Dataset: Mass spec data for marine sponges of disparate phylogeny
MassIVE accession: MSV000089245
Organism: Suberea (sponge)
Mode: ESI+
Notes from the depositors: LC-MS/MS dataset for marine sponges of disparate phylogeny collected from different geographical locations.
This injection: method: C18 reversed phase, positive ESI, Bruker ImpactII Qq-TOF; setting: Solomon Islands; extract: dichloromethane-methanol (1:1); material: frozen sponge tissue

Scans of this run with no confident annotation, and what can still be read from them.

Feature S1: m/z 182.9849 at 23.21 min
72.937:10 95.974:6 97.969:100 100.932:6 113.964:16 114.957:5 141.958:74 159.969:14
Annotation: Reads as inorganic or metal-containing ion. Confidence 0.80.

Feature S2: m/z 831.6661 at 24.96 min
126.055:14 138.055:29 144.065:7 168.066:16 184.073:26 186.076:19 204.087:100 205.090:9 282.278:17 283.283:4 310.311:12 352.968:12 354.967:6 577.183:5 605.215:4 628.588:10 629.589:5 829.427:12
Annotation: Tentatively CCCCCCCCCCCCCCCCCCCCC(O)C(=O)NC(COC1OC(CO)C(O)C(O)C1NC(C)=O)C(O)C(O)CCCCCCCCCC(C)C or a related isomer (C46H90N2O10, [M+H]+). Confidence 0.52.
Peak formulas, by exact mass: m/z 628.588 C38H78NO5+; m/z 310.311 C20H40NO+; m/z 204.087 C8H14NO5+; m/z 186.076 C8H12NO4+; m/z 184.073 C9H12O4+•; m/z 168.066 C8H10NO3+; m/z 144.065 C6H10NO3+; m/z 138.055 C7H8NO2+; m/z 126.055 C6H8NO2+
Candidates for C46H90N2O10 [M+H]+, with the chance of each: CCCCCCCCCCCCCCCCCCCCC(O)C(=O)NC(COC1OC(CO)C(O)C(O)C1NC(C)=O)C(O)C(O)CCCCCCCCCC(C)C, p=5%; CCCCCCCCCCCCCCCCCCCC(O)C(=O)NC(COC1OC(CO)C(O)C(O)C1NC(C)=O)C(O)C(O)CCCCCCCCCCC(C)C (in silico), p=4%; CCCCCCCCCCCCCCCCCCC(O)C(=O)NC(COC1OC(CO)C(O)C(O)C1NC(C)=O)C(O)C(O)CCCCCCCCCCCC(C)C (in silico), p=3%; other, p=88%

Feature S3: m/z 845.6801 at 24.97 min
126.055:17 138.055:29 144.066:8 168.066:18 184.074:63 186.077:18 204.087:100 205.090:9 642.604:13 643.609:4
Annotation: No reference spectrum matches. Formula: undetermined. Neutral losses: C8H13NO5 to 642.604. By mass alone: 168.066 C8H10NO3+, 144.066 C6H10NO3+.
